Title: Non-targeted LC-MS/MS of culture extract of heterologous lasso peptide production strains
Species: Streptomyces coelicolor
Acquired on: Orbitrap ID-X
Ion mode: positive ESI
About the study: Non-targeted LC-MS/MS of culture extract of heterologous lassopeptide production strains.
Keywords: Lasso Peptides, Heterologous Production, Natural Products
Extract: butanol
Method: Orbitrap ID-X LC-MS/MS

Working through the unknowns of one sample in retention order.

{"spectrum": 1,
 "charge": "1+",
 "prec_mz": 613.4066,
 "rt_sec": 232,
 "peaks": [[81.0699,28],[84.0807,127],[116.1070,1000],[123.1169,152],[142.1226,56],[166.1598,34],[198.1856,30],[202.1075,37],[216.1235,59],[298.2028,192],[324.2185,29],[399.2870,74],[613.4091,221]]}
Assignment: Ion C32H57N2O9+, likely [M+H]+ of C32H56N2O9; structure open. Confidence 0.78.
Annotated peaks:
  m/z 84.0807 C5H10N+
  m/z 116.1070 C6H14NO+
  m/z 123.1169 C9H15+
  m/z 142.1226 C8H16NO+
  m/z 216.1235 C10H18NO4+
  m/z 298.2028 C19H26N2O+•
  m/z 613.4091 precursor

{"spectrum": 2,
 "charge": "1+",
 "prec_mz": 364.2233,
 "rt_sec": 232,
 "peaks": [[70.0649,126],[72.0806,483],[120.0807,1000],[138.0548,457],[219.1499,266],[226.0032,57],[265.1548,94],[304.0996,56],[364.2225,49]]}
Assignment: [M+H]+ of C19H29N3O4; a weak lead is Val-Phe-Val, CC(C)C(N)C(=O)NC(Cc1ccccc1)C(=O)NC(C(=O)O)C(C)C or something close to it. Confidence 0.51.
Annotated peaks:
  m/z 70.0649 C4H8N+
  m/z 72.0806 C4H10N+
  m/z 120.0807 C8H10N+
  m/z 138.0548 C7H8NO2+
  m/z 219.1499 C13H19N2O+
  m/z 265.1548 C14H21N2O3+ (C5H9NO lost)
  m/z 364.2225 precursor

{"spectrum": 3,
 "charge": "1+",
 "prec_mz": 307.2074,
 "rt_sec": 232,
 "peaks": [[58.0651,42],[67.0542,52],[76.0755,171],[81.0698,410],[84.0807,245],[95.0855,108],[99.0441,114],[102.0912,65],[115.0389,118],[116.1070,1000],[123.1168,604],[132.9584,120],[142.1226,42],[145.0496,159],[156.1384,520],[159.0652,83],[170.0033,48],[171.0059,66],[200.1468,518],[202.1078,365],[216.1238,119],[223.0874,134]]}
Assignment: Small ions: 123.1168 C9H15+, 102.0912 C5H12NO+, 99.0441 C5H7O2+, 95.0855 C7H11+, 84.0807 C5H10N+, 81.0698 C6H9+, 76.0755 C3H10NO+, 67.0542 C5H7+.

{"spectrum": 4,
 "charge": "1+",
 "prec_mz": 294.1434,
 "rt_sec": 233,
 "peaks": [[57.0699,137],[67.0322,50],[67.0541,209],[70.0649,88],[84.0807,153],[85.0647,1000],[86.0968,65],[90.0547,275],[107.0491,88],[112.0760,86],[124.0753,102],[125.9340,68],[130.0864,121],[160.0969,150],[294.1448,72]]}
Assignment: Small ions: 160.0969 C7H14NO3+, 130.0864 C6H12NO2+, 112.0760 C6H10NO+, 107.0491 C7H7O+, 90.0547 C3H8NO2+, 86.0968 C5H12N+, 85.0647 C5H9O+, 84.0807 C5H10N+, 70.0649 C4H8N+, 67.0541 C5H7+, 57.0699 C4H9+.

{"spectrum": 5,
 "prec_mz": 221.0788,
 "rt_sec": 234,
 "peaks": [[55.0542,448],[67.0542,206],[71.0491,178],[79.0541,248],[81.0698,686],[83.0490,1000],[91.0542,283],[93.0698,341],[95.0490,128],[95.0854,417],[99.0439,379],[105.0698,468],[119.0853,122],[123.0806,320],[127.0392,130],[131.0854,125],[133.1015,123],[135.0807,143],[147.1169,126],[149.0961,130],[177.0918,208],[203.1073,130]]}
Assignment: Ion formula probably C10H14NaO4+. Confidence 0.58.
Annotated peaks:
  m/z 55.0542 C4H7+
  m/z 67.0542 C5H7+
  m/z 71.0491 C4H7O+
  m/z 79.0541 C6H7+
  m/z 81.0698 C6H9+
  m/z 83.0490 C5H7O+
  m/z 91.0542 C7H7+
  m/z 93.0698 C7H9+
  m/z 95.0490 C6H7O+
  m/z 95.0854 C7H11+
  m/z 99.0439 C5H7O2+
  m/z 105.0698 C8H9+
  m/z 119.0853 C9H11+
  m/z 123.0806 C8H11O+ (C2H3NaO3 lost)
  m/z 127.0392 C6H7O3+ (C4H7NaO lost)
  m/z 135.0807 C9H11O+ (CH3NaO3 lost)

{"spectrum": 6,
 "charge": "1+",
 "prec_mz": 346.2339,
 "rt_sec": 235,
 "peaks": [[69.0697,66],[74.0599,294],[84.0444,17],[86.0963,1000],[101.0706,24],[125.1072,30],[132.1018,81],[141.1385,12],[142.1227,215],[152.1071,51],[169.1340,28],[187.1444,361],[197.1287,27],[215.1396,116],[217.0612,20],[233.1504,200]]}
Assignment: [M+H]+ of C16H31N3O5; a weak lead is Thr-Leu-Ile, CCC(C)C(NC(=O)C(CC(C)C)NC(=O)C(N)C(C)O)C(=O)O or something close to it. Confidence 0.52.
Structure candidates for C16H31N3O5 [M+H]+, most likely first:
  Thr-Ile-Ile, CCC(C)C(NC(=O)C(NC(=O)C(N)C(C)O)C(C)CC)C(=O)O: 0.13
  Thr-Ile-Leu, CCC(C)C(NC(=O)C(N)C(C)O)C(=O)NC(CC(C)C)C(=O)O: 0.07
  Thr-Leu-Ile, CCC(C)C(NC(=O)C(CC(C)C)NC(=O)C(N)C(C)O)C(=O)O: 0.05
  other: 0.75
Annotated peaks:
  m/z 69.0697 C5H9+
  m/z 74.0599 C3H8NO+
  m/z 86.0963 C5H12N+
  m/z 132.1018 C6H14NO2+
  m/z 142.1227 C8H16NO+
  m/z 152.1071 C9H14NO+
  m/z 187.1444 C9H19N2O2+
  m/z 215.1396 C10H19N2O3+
  m/z 233.1504 C10H21N2O4+

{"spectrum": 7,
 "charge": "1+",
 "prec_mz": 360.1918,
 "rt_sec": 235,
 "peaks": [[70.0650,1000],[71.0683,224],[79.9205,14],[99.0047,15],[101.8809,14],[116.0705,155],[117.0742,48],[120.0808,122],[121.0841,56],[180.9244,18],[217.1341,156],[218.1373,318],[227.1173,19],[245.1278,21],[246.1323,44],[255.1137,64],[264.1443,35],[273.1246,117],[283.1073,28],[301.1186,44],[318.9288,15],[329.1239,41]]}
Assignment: [M+H]+ of C19H25N3O4; a weak lead is Pro-Phe-Pro, O=C(NC(Cc1ccccc1)C(=O)N1CCCC1C(=O)O)C1CCCN1 or something close to it. This scan alone may not settle the call. Confidence 0.65.
Structure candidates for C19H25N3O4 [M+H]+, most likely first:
  Pro-Phe-Pro, O=C(NC(Cc1ccccc1)C(=O)N1CCCC1C(=O)O)C1CCCN1: 0.65
  Phe-Pro-Pro, NC(Cc1ccccc1)C(=O)N1CCCC1C(=O)N1CCCC1C(=O)O: 0.04
  other: 0.31
Annotated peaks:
  m/z 70.0650 C4H8N+
  m/z 116.0705 C5H10NO2+
  m/z 120.0808 C8H10N+
  m/z 217.1341 C13H17N2O+
  m/z 255.1137 C15H15N2O2+
  m/z 301.1186 C16H17N2O4+ (C3H9N lost)

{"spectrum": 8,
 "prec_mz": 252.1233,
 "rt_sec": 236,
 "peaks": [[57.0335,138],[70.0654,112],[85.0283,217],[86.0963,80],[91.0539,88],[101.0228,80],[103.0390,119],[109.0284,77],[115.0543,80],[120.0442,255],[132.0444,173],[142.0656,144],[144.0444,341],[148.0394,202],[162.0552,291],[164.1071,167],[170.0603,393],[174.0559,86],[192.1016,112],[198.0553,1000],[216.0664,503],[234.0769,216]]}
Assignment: Ion formula probably C13H18NO4+. Confidence 0.60.
Annotated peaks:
  m/z 57.0335 C3H5O+
  m/z 70.0654 C4H8N+
  m/z 85.0283 C4H5O2+
  m/z 86.0963 C5H12N+
  m/z 91.0539 C7H7+
  m/z 101.0228 C4H5O3+
  m/z 103.0390 C4H7O3+
  m/z 109.0284 C6H5O2+
  m/z 115.0543 C9H7+
  m/z 120.0442 C7H6NO+
  m/z 132.0444 C8H6NO+
  m/z 142.0656 C10H8N+
  m/z 148.0394 C8H6NO2+
  m/z 162.0552 C9H8NO2+ (C4H10O2 lost)
  m/z 164.1071 C10H14NO+ (C3H4O3 lost)
  m/z 170.0603 C11H8NO+ (C2H10O3 lost)
  m/z 174.0559 C10H8NO2+ (C3H10O2 lost)
  m/z 192.1016 C11H14NO2+ (C2H4O2 lost)

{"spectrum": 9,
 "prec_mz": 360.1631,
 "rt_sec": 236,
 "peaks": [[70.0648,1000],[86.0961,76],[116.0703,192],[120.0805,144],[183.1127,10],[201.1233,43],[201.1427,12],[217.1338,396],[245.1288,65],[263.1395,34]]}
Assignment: Small ions: 120.0805 C8H10N+, 116.0703 C5H10NO2+, 86.0961 C5H12N+, 70.0648 C4H8N+.

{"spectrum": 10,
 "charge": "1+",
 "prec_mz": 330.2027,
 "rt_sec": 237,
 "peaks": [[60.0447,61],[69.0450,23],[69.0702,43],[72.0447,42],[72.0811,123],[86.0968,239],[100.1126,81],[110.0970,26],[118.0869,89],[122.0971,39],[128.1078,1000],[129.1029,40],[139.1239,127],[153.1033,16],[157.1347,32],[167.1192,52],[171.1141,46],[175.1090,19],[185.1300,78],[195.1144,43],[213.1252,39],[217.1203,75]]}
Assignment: Ion C15H28N3O5+, likely [M+H]+ of C15H27N3O5; structure open. Confidence 0.85.
Annotated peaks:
  m/z 60.0447 C2H6NO+
  m/z 69.0702 C5H9+
  m/z 72.0447 C3H6NO+
  m/z 72.0811 C4H10N+
  m/z 86.0968 C5H12N+
  m/z 100.1126 C6H14N+
  m/z 118.0869 C5H12NO2+
  m/z 128.1078 C7H14NO+
  m/z 129.1029 C6H13N2O+

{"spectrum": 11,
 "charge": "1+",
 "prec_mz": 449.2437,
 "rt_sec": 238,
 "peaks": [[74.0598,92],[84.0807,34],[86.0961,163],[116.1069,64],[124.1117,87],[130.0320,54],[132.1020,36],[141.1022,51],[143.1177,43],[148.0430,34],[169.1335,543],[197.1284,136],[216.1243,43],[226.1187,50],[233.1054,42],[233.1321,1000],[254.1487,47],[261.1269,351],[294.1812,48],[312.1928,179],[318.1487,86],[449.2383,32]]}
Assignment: Candidate ion formulas, none certain: C19H37N4O6S+ (94% of fragment height). Small ions: 169.1335 C9H17N2O+, 141.1022 C7H13N2O+, 124.1117 C8H14N+, 116.1069 C6H14NO+, 86.0961 C5H12N+, 74.0598 C3H8NO+.

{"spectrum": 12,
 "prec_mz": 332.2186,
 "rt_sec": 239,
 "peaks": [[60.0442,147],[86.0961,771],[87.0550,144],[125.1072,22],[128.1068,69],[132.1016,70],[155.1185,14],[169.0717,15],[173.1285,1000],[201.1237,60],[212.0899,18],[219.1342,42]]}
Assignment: [M+H]+ of C15H29N3O5; a weak lead is Ser-Ile-Leu, CCC(C)C(NC(=O)C(N)CO)C(=O)NC(CC(C)C)C(=O)O or something close to it. Confidence 0.51.
Structure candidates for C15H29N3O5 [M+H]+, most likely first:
  Ser-Ile-Ile, CCC(C)C(NC(=O)C(NC(=O)C(N)CO)C(C)CC)C(=O)O: 0.16
  Ser-Ile-Leu, CCC(C)C(NC(=O)C(N)CO)C(=O)NC(CC(C)C)C(=O)O: 0.10
  Ser-Leu-Leu, CC(C)CC(NC(=O)C(CC(C)C)NC(=O)C(N)CO)C(=O)O: 0.04
  Ser-Leu-Ile, CCC(C)C(NC(=O)C(CC(C)C)NC(=O)C(N)CO)C(=O)O: 0.04
  other: 0.66
Annotated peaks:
  m/z 60.0442 C2H6NO+
  m/z 86.0961 C5H12N+
  m/z 87.0550 C3H7N2O+
  m/z 128.1068 C7H14NO+
  m/z 132.1016 C6H14NO2+
  m/z 173.1285 C8H17N2O2+
  m/z 201.1237 C9H17N2O3+
  m/z 219.1342 C9H19N2O4+

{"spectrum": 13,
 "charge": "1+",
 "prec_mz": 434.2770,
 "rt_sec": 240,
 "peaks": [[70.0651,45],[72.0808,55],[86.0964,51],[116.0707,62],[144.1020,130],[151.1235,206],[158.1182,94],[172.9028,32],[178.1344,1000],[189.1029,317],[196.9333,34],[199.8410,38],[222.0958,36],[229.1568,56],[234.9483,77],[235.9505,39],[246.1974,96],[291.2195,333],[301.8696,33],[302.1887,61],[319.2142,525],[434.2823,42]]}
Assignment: Ion formula probably C22H36N5O4+. Confidence 0.51.
Annotated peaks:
  m/z 70.0651 C4H8N+
  m/z 72.0808 C4H10N+
  m/z 86.0964 C5H12N+
  m/z 116.0707 C5H10NO2+
  m/z 144.1020 C7H14NO2+
  m/z 151.1235 C9H15N2+
  m/z 158.1182 C8H16NO2+
  m/z 178.1344 C10H16N3+
  m/z 189.1029 C11H13N2O+
  m/z 291.2195 C18H29NO2+•
  m/z 319.2142 C19H29NO3+•

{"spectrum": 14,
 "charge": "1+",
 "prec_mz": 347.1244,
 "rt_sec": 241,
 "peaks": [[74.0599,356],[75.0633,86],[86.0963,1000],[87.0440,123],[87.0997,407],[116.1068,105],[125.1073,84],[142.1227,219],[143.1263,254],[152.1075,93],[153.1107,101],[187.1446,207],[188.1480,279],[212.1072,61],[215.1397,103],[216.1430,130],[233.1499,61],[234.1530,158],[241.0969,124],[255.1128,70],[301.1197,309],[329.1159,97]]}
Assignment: Ion formula probably C17H19N2O6+. This scan alone may not settle the call.

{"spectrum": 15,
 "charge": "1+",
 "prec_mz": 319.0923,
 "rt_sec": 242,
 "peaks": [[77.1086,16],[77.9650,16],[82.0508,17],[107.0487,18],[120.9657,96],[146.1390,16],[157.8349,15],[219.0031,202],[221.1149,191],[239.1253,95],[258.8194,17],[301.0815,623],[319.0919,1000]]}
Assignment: Ion formula probably C11H21NaO7P+. Confidence 0.85.
Annotated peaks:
  m/z 219.0031 C5H9NaO6P+
  m/z 221.1149 C11H18NaO3+ (H3PO4 lost)
  m/z 239.1253 C11H20NaO4+ (HPO3 lost)
  m/z 301.0815 C11H19NaO6P+ (H2O lost)
  m/z 319.0919 precursor

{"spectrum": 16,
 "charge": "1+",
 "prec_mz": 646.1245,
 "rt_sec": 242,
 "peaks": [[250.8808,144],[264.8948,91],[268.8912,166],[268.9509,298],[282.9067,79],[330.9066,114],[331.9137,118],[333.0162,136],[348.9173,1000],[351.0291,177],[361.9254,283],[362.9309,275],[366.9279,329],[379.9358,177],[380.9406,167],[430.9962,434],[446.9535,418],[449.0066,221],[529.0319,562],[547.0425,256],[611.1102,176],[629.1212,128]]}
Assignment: No annotation.

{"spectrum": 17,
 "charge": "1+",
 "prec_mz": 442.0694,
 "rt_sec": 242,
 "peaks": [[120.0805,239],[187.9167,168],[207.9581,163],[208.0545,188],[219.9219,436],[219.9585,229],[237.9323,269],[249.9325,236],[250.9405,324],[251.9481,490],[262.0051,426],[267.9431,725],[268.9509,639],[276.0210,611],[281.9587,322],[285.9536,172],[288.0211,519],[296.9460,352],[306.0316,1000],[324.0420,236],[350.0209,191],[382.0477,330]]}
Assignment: Candidate ion formulas, none certain: C14H21ClN3O9S+ (100% of fragment height). Neutral losses: C2H4O2 to 382.0477, C6H12O6 to 262.0051. Small ions: 120.0805 C8H10N+.

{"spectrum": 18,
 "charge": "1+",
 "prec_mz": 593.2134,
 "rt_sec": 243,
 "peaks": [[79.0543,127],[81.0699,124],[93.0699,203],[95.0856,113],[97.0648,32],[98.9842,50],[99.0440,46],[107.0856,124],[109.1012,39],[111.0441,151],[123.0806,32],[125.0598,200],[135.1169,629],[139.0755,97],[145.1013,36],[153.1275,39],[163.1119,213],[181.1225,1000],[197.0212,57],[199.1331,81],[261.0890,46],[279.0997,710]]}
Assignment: Candidate ion formulas, none certain: C34H34NaO8+ (100% of fragment height). Small ions: 163.1119 C11H15O+, 139.0755 C8H11O2+, 135.1169 C10H15+, 125.0598 C7H9O2+, 111.0441 C6H7O2+, 107.0856 C8H11+, 95.0856 C7H11+, 93.0699 C7H9+, 81.0699 C6H9+, 79.0543 C6H7+.

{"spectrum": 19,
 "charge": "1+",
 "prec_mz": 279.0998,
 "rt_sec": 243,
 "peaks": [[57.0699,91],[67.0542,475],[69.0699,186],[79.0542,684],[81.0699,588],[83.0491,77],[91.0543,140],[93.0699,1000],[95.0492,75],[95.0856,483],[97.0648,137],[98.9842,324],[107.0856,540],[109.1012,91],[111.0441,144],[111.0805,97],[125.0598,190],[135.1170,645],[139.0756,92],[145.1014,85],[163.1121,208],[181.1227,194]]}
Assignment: Ion C13H20KO4+, likely [M+K]+ of C13H20O4; structure open. This ion alone may not settle the call. Confidence 0.79.
Annotated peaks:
  m/z 57.0699 C4H9+
  m/z 67.0542 C5H7+
  m/z 69.0699 C5H9+
  m/z 79.0542 C6H7+
  m/z 81.0699 C6H9+
  m/z 83.0491 C5H7O+
  m/z 91.0543 C7H7+
  m/z 93.0699 C7H9+
  m/z 95.0492 C6H7O+
  m/z 95.0856 C7H11+
  m/z 97.0648 C6H9O+
  m/z 98.9842 C2H4KO2+
  m/z 107.0856 C8H11+
  m/z 109.1012 C8H13+
  m/z 111.0441 C6H7O2+
  m/z 111.0805 C7H11O+
  m/z 125.0598 C7H9O2+
  m/z 135.1170 C10H15+
  m/z 139.0756 C8H11O2+
  m/z 145.1014 C11H13+
  m/z 163.1121 C11H15O+
  m/z 181.1227 C11H17O2+ (C2H3KO2 lost)

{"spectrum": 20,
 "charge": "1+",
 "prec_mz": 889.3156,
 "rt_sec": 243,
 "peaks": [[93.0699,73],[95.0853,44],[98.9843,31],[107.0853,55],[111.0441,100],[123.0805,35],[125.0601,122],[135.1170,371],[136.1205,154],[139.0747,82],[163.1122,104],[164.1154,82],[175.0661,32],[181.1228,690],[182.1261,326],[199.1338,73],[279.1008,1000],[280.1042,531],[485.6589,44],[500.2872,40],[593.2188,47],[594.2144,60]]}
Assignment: Small ions: 163.1122 C11H15O+, 135.1170 C10H15+, 125.0601 C7H9O2+, 111.0441 C6H7O2+, 107.0853 C8H11+, 93.0699 C7H9+.

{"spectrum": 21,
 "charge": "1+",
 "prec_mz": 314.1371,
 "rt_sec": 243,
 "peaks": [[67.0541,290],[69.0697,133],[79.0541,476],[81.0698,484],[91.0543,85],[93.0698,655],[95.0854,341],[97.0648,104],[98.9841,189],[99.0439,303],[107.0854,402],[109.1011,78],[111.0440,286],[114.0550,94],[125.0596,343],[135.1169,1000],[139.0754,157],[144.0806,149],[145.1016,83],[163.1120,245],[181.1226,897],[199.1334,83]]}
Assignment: Ion formula probably C11H25NO7P+. Confidence 0.59.
Annotated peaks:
  m/z 67.0541 C5H7+
  m/z 69.0697 C5H9+
  m/z 79.0541 C6H7+
  m/z 81.0698 C6H9+
  m/z 91.0543 C7H7+
  m/z 93.0698 C7H9+
  m/z 95.0854 C7H11+
  m/z 97.0648 C6H9O+
  m/z 98.9841 H4O4P+
  m/z 99.0439 C5H7O2+
  m/z 107.0854 C8H11+
  m/z 109.1011 C8H13+
  m/z 111.0440 C6H7O2+
  m/z 125.0596 C7H9O2+
  m/z 135.1169 C10H15+
  m/z 139.0754 C8H11O2+
  m/z 145.1016 C11H13+
  m/z 163.1120 C11H15O+

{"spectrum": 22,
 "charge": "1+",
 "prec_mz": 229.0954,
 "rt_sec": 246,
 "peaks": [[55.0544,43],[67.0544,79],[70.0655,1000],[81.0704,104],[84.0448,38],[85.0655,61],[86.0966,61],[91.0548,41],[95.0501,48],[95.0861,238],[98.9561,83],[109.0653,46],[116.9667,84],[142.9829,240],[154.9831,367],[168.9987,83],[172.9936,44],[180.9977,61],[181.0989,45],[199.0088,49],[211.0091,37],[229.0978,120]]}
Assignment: Small ions: 95.0861 C7H11+, 86.0966 C5H12N+, 81.0704 C6H9+, 70.0655 C4H8N+, 67.0544 C5H7+.
